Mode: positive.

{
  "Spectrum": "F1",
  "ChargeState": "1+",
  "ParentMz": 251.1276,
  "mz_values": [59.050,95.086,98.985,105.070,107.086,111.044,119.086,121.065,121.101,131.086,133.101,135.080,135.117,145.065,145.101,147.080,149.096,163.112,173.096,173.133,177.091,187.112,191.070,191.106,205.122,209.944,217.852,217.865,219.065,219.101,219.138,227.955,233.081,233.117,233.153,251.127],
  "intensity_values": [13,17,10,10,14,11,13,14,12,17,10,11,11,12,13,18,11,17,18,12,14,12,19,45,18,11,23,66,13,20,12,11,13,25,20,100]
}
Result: Mass differences fit H2O to 233.117, CH4O to 219.101, CH2O2 to 205.122, C2H4O2 to 191.106. Fragments with one fitting formula: 173.133 C13H17+, 149.096 C10H13O+, 147.080 C10H11O+, 145.101 C11H13+, 135.117 C10H15+, 135.080 C9H11O+, 133.101 C10H13+, 131.086 C10H11+, 121.101 C9H13+, 121.065 C8H9O+, 119.086 C9H11+, 111.044 C6H7O2+, 107.086 C8H11+, 105.070 C8H9+, 95.086 C7H11+. No formula scored well. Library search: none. RT 887 s.

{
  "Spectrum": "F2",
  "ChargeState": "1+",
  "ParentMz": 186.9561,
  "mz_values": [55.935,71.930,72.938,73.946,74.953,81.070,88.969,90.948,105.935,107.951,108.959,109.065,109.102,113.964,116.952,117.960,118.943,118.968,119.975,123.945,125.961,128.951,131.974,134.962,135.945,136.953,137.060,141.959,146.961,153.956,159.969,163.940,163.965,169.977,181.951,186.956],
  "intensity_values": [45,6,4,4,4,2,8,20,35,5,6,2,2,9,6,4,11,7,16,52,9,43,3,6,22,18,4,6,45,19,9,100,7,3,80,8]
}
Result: Reads as inorganic or metal-containing ion. Confidence 0.80. RT 887 s.

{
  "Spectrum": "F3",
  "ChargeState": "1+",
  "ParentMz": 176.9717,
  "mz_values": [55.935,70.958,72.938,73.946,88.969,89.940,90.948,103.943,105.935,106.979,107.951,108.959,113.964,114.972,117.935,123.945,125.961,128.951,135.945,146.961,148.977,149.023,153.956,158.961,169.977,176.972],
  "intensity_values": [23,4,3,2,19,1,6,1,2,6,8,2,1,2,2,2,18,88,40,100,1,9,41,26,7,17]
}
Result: Reads as inorganic or metal-containing ion. Confidence 0.80. RT 889 s.

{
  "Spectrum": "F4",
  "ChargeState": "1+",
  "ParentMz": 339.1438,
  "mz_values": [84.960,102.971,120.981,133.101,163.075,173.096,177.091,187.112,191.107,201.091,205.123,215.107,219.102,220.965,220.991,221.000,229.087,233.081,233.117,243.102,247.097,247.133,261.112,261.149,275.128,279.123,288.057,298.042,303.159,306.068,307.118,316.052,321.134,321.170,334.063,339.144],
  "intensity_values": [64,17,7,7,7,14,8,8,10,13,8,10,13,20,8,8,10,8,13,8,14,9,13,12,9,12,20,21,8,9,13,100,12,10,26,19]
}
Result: Ion formula probably C17H23O7+. This spectrum alone may not be enough to confirm it. Some main peaks are unassigned, so the spectrum may be mixed. RT 892 s.

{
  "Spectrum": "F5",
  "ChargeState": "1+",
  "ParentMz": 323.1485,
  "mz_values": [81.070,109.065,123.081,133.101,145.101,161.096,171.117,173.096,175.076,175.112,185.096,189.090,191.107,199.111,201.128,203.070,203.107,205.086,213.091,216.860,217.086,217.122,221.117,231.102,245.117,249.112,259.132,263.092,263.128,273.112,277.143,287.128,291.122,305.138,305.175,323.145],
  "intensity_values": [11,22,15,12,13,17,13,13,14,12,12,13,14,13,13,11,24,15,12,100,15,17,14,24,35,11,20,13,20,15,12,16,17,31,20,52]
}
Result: Mass differences fit H2O to 305.138, CH4O to 291.122, C2H4O2 to 263.128, CH2O2 + H2O to 259.132. Fragments with one fitting formula: 171.117 C13H15+, 161.096 C11H13O+, 145.101 C11H13+, 133.101 C10H13+, 123.081 C8H11O+, 109.065 C7H9O+, 81.070 C6H9+. No formula scored well. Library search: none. RT 894 s.

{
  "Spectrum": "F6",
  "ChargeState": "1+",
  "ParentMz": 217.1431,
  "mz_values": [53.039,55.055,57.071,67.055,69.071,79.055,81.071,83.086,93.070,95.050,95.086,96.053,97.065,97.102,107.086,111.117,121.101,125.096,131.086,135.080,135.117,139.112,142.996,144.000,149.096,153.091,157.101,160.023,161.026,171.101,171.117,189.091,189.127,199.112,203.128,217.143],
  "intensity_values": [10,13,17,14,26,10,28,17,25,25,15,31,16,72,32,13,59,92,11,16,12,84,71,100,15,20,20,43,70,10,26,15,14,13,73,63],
  "ion": ["C4H5+","C4H7+","C4H9+","C5H7+","C5H9+","C6H7+","C6H9+","C6H11+","C7H9+","C6H7O+","C7H11+","","C6H9O+","C7H13+","C8H11+","C8H15+","C9H13+","C8H13O+","C10H11+","C9H11O+","C10H15+","C9H15O+","","","C10H13O+","C9H13O2+","","","","C9H15O3+","","","","","C10H19O4+","C11H21O4+ (precursor)"]
}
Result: Composition C11H21O4+; not identified further. Confidence 0.99. RT 898 s.

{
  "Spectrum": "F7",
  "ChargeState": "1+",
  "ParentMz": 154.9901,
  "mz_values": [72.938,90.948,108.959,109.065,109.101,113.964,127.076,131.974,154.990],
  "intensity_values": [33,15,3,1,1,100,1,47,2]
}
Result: Reads as inorganic or metal-containing ion. Confidence 0.80. RT 901 s.

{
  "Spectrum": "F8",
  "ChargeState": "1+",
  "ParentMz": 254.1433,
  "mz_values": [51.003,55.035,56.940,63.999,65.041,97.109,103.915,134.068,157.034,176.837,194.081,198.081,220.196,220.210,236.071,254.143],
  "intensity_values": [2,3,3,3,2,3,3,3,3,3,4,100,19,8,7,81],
  "ion": ["","","","","","","","","","","","C7H12N5S+ (*Nc1nc(NC2CC2)nc(SC)n1)","","","","C11H20N5S+ (precursor)"]
}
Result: Likely Irgarol, CSc1nc(NC2CC2)nc(NC(C)(C)C)n1 (C11H19N5S, [M+H]+). This scan alone may not settle the call. Confidence 0.83. RT 905 s.
Possible structures for C11H19N5S [M+H]+ (probability): 0.83 Irgarol, CSc1nc(NC2CC2)nc(NC(C)(C)C)n1; 0.17 something else

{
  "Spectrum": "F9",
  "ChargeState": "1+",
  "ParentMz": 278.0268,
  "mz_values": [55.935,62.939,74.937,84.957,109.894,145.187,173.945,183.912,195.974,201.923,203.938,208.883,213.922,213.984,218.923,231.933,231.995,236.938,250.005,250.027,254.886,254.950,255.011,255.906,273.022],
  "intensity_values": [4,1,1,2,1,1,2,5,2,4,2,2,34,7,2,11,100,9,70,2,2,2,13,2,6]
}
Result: Reads as metal adduct ion. Confidence 0.59. RT 905 s.

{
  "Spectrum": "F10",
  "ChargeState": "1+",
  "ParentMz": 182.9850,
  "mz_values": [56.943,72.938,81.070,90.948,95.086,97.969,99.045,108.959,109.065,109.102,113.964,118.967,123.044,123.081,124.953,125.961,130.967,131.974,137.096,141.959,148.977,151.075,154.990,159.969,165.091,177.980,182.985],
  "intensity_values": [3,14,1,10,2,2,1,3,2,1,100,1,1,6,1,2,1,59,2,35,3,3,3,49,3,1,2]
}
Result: Reads as inorganic or metal-containing ion. Confidence 0.80. RT 907 s.

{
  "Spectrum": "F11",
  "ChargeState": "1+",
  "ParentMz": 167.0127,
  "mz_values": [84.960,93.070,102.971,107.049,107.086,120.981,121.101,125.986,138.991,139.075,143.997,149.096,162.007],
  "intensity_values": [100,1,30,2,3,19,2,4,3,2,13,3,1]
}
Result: Reads as inorganic or metal-containing ion. Confidence 0.80. RT 909 s.

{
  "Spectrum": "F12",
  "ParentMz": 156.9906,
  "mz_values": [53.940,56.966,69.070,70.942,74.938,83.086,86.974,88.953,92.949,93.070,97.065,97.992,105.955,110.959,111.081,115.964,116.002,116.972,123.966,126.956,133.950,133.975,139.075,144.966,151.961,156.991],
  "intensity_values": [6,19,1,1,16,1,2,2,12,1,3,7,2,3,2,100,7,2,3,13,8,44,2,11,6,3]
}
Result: Reads as inorganic or metal-containing ion. Confidence 0.80. RT 910 s.

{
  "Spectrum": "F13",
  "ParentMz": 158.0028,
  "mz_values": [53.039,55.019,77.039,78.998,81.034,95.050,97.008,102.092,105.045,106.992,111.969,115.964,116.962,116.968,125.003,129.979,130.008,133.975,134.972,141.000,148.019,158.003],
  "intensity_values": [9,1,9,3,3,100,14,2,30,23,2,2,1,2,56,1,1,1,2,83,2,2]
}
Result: Fragments with one fitting formula: 77.039 C6H5+. No formula scored well. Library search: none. RT 911 s.

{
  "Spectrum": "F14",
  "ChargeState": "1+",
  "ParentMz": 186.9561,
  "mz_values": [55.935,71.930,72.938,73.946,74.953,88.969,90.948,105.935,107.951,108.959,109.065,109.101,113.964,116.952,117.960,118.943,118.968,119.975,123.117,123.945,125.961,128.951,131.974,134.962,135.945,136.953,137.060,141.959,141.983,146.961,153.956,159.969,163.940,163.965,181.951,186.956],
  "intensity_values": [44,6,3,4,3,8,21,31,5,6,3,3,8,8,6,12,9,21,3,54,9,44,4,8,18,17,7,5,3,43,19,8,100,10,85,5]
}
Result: Reads as inorganic or metal-containing ion. Confidence 0.80. RT 912 s.

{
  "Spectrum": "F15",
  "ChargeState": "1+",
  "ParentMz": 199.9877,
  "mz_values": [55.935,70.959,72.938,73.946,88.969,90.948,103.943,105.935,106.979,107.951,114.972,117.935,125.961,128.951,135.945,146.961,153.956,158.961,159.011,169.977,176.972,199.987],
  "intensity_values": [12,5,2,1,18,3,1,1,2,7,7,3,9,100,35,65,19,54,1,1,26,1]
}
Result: Reads as inorganic or metal-containing ion. Confidence 0.80. RT 914 s.

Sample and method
Source given for the study: environmental samples
Study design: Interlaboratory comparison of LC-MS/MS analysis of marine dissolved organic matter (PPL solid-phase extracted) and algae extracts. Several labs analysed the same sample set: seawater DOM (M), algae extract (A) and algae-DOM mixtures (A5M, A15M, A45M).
Extract: PPL solid-phase extraction
Material: algae extract 15% in marine DOM
Method: laboratory 8
Title: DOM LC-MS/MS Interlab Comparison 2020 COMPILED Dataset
